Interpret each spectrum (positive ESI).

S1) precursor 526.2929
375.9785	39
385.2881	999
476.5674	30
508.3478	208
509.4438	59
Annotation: Ion formula probably C27H45NO7P+. This scan alone may not settle the call. RT = 400 s

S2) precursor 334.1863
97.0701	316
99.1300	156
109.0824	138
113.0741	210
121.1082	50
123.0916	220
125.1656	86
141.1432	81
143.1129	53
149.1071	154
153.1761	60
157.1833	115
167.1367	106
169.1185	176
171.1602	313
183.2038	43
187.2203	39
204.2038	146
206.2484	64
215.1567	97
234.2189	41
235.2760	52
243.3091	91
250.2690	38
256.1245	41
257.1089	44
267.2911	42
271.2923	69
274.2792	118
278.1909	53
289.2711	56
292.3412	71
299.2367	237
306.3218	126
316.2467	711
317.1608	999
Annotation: Neutral losses: NH3 to 317.1608. Ion formula probably C15H28NO7+. This scan alone may not settle the call. RT = 381 s

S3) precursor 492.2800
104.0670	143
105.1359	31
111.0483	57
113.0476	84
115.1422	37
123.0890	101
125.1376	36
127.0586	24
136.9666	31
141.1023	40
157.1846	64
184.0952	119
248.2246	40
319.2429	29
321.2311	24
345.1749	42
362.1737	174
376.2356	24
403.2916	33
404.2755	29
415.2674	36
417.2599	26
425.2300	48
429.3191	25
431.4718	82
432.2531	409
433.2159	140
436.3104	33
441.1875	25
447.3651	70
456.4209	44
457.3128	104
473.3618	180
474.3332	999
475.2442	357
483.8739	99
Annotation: The ion is C23H42NO10+. This scan alone may not settle the call. RT = 378 s

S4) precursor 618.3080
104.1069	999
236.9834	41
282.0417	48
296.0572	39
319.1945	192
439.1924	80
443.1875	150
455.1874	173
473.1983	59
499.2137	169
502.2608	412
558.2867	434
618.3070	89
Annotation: Neutral losses: C2H4O2 to 558.2867. Small ions: 104.1069 C5H14NO+. Possible markers: 104.1069 (choline). No formula scored well. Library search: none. RT = 420 s

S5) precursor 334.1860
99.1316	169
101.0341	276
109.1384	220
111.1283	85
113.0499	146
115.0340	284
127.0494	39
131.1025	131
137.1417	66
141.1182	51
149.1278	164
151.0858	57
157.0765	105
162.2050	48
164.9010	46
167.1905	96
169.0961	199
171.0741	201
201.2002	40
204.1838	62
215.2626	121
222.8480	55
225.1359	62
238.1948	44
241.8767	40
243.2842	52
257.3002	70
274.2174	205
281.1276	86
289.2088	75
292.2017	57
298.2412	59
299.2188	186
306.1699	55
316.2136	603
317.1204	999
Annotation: Ion formula probably C15H28NO7+. This scan alone may not settle the call. RT = 412 s

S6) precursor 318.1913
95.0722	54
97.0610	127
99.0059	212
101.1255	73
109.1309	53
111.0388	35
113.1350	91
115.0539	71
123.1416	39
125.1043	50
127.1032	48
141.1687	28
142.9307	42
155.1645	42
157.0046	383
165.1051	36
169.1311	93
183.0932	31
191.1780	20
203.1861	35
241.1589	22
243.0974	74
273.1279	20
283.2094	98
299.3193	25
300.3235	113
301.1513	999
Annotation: The ion is C15H28NO6+. This scan alone may not settle the call. RT = 391 s

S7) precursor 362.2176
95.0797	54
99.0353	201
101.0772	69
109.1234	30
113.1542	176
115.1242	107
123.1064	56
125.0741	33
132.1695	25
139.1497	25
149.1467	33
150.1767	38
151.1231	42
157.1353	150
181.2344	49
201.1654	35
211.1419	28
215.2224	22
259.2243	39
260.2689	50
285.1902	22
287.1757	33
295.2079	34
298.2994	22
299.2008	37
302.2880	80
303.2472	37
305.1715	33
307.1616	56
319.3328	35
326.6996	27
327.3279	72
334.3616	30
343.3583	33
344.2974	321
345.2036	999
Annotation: Ion formula probably C17H32NO7+. This scan alone may not settle the call. RT = 380 s

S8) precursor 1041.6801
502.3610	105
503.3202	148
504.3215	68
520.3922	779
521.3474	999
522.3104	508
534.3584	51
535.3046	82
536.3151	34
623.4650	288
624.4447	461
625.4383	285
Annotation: Ion formula probably C52H101N2O14P2+. What was isolated is the M+2 isotope of that ion. RT = 416 s

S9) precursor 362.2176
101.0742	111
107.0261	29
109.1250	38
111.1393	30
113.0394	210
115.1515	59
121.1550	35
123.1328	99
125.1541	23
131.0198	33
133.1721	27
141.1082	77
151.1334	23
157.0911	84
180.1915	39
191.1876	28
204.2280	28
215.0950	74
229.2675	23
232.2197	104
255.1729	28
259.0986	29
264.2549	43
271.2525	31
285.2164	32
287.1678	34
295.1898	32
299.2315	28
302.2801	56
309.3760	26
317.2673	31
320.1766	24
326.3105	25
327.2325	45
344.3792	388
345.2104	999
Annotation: The ion is C17H32NO7+. This scan alone may not settle the call. RT = 400 s

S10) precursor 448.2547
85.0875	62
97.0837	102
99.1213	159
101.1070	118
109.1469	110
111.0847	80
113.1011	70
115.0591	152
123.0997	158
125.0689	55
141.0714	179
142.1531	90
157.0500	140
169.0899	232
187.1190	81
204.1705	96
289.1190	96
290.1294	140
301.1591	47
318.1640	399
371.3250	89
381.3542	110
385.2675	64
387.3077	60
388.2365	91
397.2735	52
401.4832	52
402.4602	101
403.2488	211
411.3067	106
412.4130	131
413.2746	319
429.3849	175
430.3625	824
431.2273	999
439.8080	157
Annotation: Neutral losses: NH3 to 431.2273. Small ions: 101.1070 C5H13N2+. No formula scored well. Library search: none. RT = 388 s

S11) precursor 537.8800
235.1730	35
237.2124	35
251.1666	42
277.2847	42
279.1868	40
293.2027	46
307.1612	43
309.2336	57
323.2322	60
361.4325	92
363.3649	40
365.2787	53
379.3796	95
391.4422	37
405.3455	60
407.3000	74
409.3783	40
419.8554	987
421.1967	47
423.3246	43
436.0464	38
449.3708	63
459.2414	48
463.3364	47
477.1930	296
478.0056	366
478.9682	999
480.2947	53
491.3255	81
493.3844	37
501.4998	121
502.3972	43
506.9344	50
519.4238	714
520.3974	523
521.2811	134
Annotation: Reads as inorganic or metal-containing ion. This scan alone may not settle the call. RT = 421 s

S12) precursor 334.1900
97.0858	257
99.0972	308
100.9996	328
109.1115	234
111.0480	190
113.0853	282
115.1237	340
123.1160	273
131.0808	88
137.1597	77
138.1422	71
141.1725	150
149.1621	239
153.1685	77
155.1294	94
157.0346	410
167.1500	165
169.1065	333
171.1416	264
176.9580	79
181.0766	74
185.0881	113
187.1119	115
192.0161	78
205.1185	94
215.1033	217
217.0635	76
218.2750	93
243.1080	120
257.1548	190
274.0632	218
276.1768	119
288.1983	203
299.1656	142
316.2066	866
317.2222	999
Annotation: Small ions: 155.1294 C7H15N4+, 115.1237 C6H15N2+. No formula scored well. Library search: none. RT = 390 s

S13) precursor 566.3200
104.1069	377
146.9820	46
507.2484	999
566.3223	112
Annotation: Neutral losses: C3H9N to 507.2484. Probably LPC 20:4, C28H50NO7P, as [M+Na]+. RT = 405 s

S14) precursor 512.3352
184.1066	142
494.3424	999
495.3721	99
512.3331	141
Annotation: Ion formula probably C24H51NO8P+. This scan alone may not settle the call. Much of the strong signal is not assigned to this ion. RT = 403 s

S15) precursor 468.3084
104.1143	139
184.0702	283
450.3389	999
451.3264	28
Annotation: Ion formula probably C22H47NO7P+. Much of the strong signal is not assigned to this ion. RT = 383 s

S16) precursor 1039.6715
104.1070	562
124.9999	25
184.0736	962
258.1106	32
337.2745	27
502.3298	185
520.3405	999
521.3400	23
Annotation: Fragments: 184.0736 C5H15NO4P+, 104.1070 C5H14NO+. Ion formula probably C52H101N2O14P2+. RT = 415 s

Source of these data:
Organism or sample type: Homo sapiens
Acquired on: LTQ Velos ETD
Preparation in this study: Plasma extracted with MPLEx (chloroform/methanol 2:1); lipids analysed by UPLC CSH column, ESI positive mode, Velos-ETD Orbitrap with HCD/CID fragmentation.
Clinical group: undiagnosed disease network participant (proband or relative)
Material: blood plasma
Method: LC-MS/MS lipidomics, positive mode
Title: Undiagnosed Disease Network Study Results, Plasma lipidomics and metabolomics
